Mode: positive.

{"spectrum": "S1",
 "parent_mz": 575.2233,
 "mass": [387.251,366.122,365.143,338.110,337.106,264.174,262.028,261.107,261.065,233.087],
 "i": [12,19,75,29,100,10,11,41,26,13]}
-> Tentative composition C31H36NaO9+. This scan alone may not settle the call. RT = 7.1 min

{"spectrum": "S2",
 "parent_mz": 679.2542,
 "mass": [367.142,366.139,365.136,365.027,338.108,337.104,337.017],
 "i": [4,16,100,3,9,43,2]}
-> Formula candidates: C33H43O15+ (score 0.31, explains 97%); C28H43N2O17+ (score 0.09, explains 100%). RT = 7.2 min

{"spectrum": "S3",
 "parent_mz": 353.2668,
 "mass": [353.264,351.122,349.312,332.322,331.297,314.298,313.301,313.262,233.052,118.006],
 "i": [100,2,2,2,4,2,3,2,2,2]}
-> Composition C19H38NaO4+; not identified further. Another ion of the same compound would help confirm this. RT = 7.2 min

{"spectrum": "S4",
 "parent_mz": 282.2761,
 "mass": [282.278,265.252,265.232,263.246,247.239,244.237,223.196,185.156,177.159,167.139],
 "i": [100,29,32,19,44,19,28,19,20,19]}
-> Composition C18H36NO+; not identified further. This scan alone may not settle the call. RT = 7.3 min

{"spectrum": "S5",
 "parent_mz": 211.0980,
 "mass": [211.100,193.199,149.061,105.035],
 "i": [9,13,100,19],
 "ion": ["","","C9H9O2+ loss of C2H6O2","C7H5O+ benzoyl"]}
-> [M+H]+ of C11H14O4, probably 2-(2-Hydroxyethoxy)ethyl benzoate, O=C(OCCOCCO)c1ccccc1. Estimated probability 0.70. RT = 7.4 min.
Structure candidates for C11H14O4 [M+H]+, most likely first: 2-(2-Hydroxyethoxy)ethyl benzoate, O=C(OCCOCCO)c1ccccc1: 70%; none of these: 30%

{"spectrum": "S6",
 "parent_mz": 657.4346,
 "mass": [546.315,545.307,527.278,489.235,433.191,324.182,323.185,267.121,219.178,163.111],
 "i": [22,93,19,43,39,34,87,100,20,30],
 "ion": ["","C31H45O8+ loss of C8H16","","","C23H29O8+","","C18H27O5+","C14H19O5+","","C11H15O+"]}
-> Tentatively CC(C)(C)c1cc(CCC(=O)OCC(CO)(CO)COC(=O)CCc2cc(C(C)(C)C)c(O)c(C(C)(C)C)c2)cc(C(C)(C)C)c1O (C39H60O8, [M+H]+). This scan alone may not settle the call. Estimated probability 0.54. RT = 7.4 min.
Structure candidates for C39H60O8 [M+H]+, most likely first: CC(C)(C)c1cc(CCC(=O)OCC(CO)(CO)COC(=O)CCc2cc(C(C)(C)C)c(O)c(C(C)(C)C)c2)cc(C(C)(C)C)c1O: 54%; CC(C)(C)c1cc(CCC(=O)OCC(C)(COC(=O)CCc2cc(C(C)(C)C)c(O)c(C(C)(C)C)c2)C(O)O)cc(C(C)(C)C)c1O: 3%; none of these: 43%

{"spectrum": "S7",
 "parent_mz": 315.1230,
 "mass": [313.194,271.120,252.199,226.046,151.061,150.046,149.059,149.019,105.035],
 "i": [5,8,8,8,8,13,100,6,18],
 "ion": ["","","","","","","C9H9O2+ loss of C9H10O3","","C7H5O+ benzoyl"]}
-> [M+H]+ of C18H18O5, probably Diethylene glycol dibenzoate, O=C(OCCOCCOC(=O)c1ccccc1)c1ccccc1. Estimated probability 0.82. RT = 7.4 min.
Structure candidates for C18H18O5 [M+H]+, most likely first: Diethylene glycol dibenzoate, O=C(OCCOCCOC(=O)c1ccccc1)c1ccccc1: 82%; none of these: 18%

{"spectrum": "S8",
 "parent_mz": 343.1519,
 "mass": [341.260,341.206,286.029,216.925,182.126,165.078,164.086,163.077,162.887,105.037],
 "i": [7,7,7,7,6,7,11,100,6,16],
 "ion": ["","","","","","","","C10H11O2+ loss of C10H12O3","",""]}
-> [M+H]+ of C20H22O5, probably Di(propylene glycol) dibenzoate, CC(COCC(C)OC(=O)c1ccccc1)OC(=O)c1ccccc1. This scan alone may not settle the call. Estimated probability 0.71. RT = 7.6 min.
Structure candidates for C20H22O5 [M+H]+, most likely first: Di(propylene glycol) dibenzoate, CC(COCC(C)OC(=O)c1ccccc1)OC(=O)c1ccccc1: 71%; 2-(2-benzoyloxypropoxy)propyl benzoate, CC(COC(=O)c1ccccc1)OCC(C)OC(=O)c1ccccc1: 4%; none of these: 25%

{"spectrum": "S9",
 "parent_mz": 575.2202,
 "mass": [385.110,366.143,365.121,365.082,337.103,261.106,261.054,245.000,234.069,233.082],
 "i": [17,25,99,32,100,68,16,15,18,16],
 "ion": ["","","","C15H18NaO9+","C18H18NaO5+","","","","","C13H13O4+"]}
-> Ion C31H36NaO9+, likely [M+Na]+ of C31H36O9; structure open. This scan alone may not settle the call. Estimated probability 0.73. RT = 7.7 min

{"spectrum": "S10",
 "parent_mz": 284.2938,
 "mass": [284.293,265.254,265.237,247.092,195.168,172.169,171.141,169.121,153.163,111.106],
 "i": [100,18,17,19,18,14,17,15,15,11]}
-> Tentative composition C18H38NO+. This scan alone may not settle the call. RT = 7.8 min

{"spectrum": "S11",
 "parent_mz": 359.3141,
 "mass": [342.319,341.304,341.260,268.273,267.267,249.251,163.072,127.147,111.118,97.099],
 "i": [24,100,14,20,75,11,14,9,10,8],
 "ion": ["","C21H41O3+ loss of H2O","","","C18H35O+ loss of C3H8O3","","","C9H19+","C8H15+","C7H13+"]}
-> Tentatively the lipid MG 18:0 (C21H42O4, [M+H]+). Estimated probability 0.58. RT = 7.8 min

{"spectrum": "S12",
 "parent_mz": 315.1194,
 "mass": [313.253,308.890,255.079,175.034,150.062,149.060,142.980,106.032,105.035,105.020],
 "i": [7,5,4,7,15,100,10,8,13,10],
 "ion": ["","","","","","C9H9O2+ loss of C9H10O3","","","C7H5O+ benzoyl","C3H5O4+"]}
-> [M+H]+ of C18H18O5, probably Diethylene glycol dibenzoate, O=C(OCCOCCOC(=O)c1ccccc1)c1ccccc1. This scan alone may not settle the call. Estimated probability 0.86. RT = 8.0 min.
Structure candidates for C18H18O5 [M+H]+, most likely first: Diethylene glycol dibenzoate, O=C(OCCOCCOC(=O)c1ccccc1)c1ccccc1: 86%; none of these: 14%

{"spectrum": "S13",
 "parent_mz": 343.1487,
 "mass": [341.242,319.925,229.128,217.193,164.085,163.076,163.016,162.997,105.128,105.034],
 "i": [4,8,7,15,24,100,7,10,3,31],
 "ion": ["","","","","","C10H11O2+ loss of C10H12O3","","","","C7H5O+"]}
-> Tentatively Di(propylene glycol) dibenzoate, CC(COCC(C)OC(=O)c1ccccc1)OC(=O)c1ccccc1 (C20H22O5, [M+H]+). Estimated probability 0.58. RT = 8.1 min.
Structure candidates for C20H22O5 [M+H]+, most likely first: Di(propylene glycol) dibenzoate, CC(COCC(C)OC(=O)c1ccccc1)OC(=O)c1ccccc1: 58%; 2-(2-benzoyloxypropoxy)propyl benzoate, CC(COC(=O)c1ccccc1)OCC(C)OC(=O)c1ccccc1: 11%; 3-(3-benzoyloxypropoxy)propyl benzoate, O=C(OCCCOCCCOC(=O)c1ccccc1)c1ccccc1: 10%; 2-(1-benzoyloxypropan-2-yloxy)propyl benzoate, CC(COC(=O)c1ccccc1)OC(C)COC(=O)c1ccccc1: 9%; none of these: 12%

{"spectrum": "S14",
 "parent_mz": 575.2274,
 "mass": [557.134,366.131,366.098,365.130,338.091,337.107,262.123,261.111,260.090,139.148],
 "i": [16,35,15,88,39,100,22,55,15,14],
 "ion": ["","","","","","","","","","C10H19+"]}
-> Ion C31H36NaO9+, likely [M+Na]+ of C31H36O9; structure open. This scan alone may not settle the call. Estimated probability 0.72. RT = 8.2 min

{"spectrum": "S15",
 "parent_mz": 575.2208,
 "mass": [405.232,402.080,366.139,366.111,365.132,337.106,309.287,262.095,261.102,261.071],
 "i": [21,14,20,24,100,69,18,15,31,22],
 "ion": ["","","","","C20H22NaO5+","","","","",""]}
-> Ion C31H36NaO9+, likely [M+Na]+ of C31H36O9; structure open. This scan alone may not settle the call. Estimated probability 0.73. RT = 8.3 min

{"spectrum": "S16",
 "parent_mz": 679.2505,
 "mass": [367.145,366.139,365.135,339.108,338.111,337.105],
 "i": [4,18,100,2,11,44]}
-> Formula candidates: C40H39O10+ (score 0.15, explains 100%). RT = 8.3 min

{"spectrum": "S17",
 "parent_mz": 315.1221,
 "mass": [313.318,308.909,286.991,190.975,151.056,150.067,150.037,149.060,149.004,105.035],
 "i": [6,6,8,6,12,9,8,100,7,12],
 "ion": ["","","","","C12H7+ loss of C6H12O5","","","C9H9O2+ loss of C9H10O3","","C7H5O+ benzoyl"]}
-> [M+H]+ of C18H18O5, probably Diethylene glycol dibenzoate, O=C(OCCOCCOC(=O)c1ccccc1)c1ccccc1. Estimated probability 0.81. RT = 8.5 min.
Structure candidates for C18H18O5 [M+H]+, most likely first: Diethylene glycol dibenzoate, O=C(OCCOCCOC(=O)c1ccccc1)c1ccccc1: 81%; none of these: 19%

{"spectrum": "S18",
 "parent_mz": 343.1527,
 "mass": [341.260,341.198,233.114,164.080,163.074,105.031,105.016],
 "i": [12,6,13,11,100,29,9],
 "ion": ["","","","","C10H11O2+ loss of C10H12O3","",""]}
-> [M+H]+ of C20H22O5, probably Di(propylene glycol) dibenzoate, CC(COCC(C)OC(=O)c1ccccc1)OC(=O)c1ccccc1. This scan alone may not settle the call. Estimated probability 0.76. RT = 8.7 min.
Structure candidates for C20H22O5 [M+H]+, most likely first: Di(propylene glycol) dibenzoate, CC(COCC(C)OC(=O)c1ccccc1)OC(=O)c1ccccc1: 76%; 2-(2-benzoyloxypropoxy)propyl benzoate, CC(COC(=O)c1ccccc1)OCC(C)OC(=O)c1ccccc1: 4%; none of these: 20%

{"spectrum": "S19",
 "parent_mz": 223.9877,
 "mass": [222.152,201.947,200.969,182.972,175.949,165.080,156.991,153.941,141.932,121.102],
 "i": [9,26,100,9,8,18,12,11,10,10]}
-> Likely inorganic or metal-containing ion. This scan alone may not settle the call. Estimated probability 0.70. RT = 8.8 min

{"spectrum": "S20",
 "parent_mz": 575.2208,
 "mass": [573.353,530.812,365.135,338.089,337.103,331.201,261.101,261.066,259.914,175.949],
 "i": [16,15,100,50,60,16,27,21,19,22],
 "ion": ["","","","","","C22H28NaO+","","","",""]}
-> Ion C31H36NaO9+, likely [M+Na]+ of C31H36O9; structure open. This scan alone may not settle the call. Estimated probability 0.73. RT = 8.8 min

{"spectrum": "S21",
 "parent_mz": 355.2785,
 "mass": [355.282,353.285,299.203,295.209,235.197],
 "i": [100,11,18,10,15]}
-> Tentative composition C19H40NaO4+. Possibly formed in the source. RT = 8.9 min

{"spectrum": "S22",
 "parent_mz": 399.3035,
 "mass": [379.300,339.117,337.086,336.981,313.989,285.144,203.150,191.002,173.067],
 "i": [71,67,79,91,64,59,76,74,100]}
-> Tentative composition C28H40Na+. Another ion of the same compound would help confirm this. RT = 9.0 min

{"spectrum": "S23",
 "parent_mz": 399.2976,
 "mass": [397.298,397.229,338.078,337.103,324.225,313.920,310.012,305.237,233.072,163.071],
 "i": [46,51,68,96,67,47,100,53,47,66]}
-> Tentative composition C28H40Na+. Another ion of the same compound would help confirm this. RT = 9.0 min

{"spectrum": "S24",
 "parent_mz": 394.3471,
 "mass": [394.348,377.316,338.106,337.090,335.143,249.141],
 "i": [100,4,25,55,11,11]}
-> Tentative composition C28H44N+. Another ion of the same compound would help confirm this. RT = 9.0 min

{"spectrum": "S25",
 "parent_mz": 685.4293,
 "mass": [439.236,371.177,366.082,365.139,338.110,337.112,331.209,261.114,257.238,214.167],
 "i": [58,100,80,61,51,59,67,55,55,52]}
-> Tentative composition C42H63NaO4P+. Another ion of the same compound would help confirm this. RT = 9.2 min

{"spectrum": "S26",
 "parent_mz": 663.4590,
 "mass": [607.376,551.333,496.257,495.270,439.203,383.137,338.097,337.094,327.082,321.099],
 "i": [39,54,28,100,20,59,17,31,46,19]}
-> Tentative composition C42H64O4P+. This scan alone may not settle the call. RT = 9.2 min

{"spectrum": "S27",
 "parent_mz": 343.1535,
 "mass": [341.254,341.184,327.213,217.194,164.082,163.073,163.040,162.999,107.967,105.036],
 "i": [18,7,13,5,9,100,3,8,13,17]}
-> Composition C20H23O5+; not identified further. This scan alone may not settle the call. Some main peaks are unassigned, so the spectrum may be mixed. RT = 9.2 min

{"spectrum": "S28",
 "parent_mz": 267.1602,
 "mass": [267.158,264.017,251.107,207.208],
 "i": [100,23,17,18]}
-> Tentative composition C15H23O4+. This scan alone may not settle the call. RT = 9.4 min

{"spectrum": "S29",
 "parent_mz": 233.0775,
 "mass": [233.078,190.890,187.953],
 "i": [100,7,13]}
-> Tentative composition C11H14NaO4+. Another ion of the same compound would help confirm this. RT = 9.8 min

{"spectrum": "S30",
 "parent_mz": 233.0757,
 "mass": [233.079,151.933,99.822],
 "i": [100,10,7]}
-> Tentative composition C11H14NaO4+. Another ion of the same compound would help confirm this. RT = 9.8 min

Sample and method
MS platform: maXis
Study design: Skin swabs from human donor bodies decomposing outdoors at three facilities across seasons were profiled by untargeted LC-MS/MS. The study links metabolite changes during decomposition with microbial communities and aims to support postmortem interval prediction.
Run type: blank
Method: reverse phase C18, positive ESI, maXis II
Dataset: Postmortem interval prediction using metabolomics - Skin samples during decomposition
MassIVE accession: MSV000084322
